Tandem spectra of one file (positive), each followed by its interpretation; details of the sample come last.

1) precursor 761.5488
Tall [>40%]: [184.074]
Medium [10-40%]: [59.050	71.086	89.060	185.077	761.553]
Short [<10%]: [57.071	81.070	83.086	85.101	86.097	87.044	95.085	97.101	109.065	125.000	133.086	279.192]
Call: Small ions: 133.086 C6H13O3+, 97.101 C7H13+, 95.085 C7H11+, 89.060 C4H9O2+, 87.044 C4H7O2+, 86.097 C5H12N+, 85.101 C6H13+, 81.070 C6H9+, 71.086 C5H11+, 59.050 C3H7O+, 57.071 C4H9+. Commonly read as 89.060 (polyethylene glycol unit), though other structures fit. Retention time: 406 s.

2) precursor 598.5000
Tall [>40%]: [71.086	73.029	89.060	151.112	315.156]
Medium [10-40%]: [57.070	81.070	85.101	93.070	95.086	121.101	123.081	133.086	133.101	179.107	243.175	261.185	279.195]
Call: Small ions: 151.112 C10H15O+, 133.101 C10H13+, 133.086 C6H13O3+, 123.081 C8H11O+, 95.086 C7H11+, 93.070 C7H9+, 89.060 C4H9O2+, 85.101 C6H13+, 81.070 C6H9+, 73.029 C3H5O2+, 71.086 C5H11+, 57.070 C4H9+. Commonly read as 133.086 (polyethylene glycol unit), 89.060 (polyethylene glycol unit), though other structures fit. Retention time: 408 s.

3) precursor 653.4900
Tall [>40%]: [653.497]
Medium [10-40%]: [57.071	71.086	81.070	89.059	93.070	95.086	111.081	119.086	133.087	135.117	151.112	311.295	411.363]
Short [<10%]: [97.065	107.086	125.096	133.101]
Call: Small ions: 151.112 C10H15O+, 135.117 C10H15+, 133.101 C10H13+, 133.087 C6H13O3+, 125.096 C8H13O+, 119.086 C9H11+, 111.081 C7H11O+, 107.086 C8H11+, 97.065 C6H9O+, 95.086 C7H11+, 93.070 C7H9+, 89.059 C4H9O2+, 81.070 C6H9+, 71.086 C5H11+, 57.071 C4H9+. Commonly read as 133.087 (polyethylene glycol unit), 89.059 (polyethylene glycol unit), though other structures fit. Retention time: 419 s.

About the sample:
Organism or sample type: Homo sapiens
MS platform: Q Exactive
Method: C18 positive ESI, Q Exactive
Extract: ethanol-water (9:1)
Material: oral cavity
Clinical group: healthy
Project: Amerindians UrbanizationGradient
Repository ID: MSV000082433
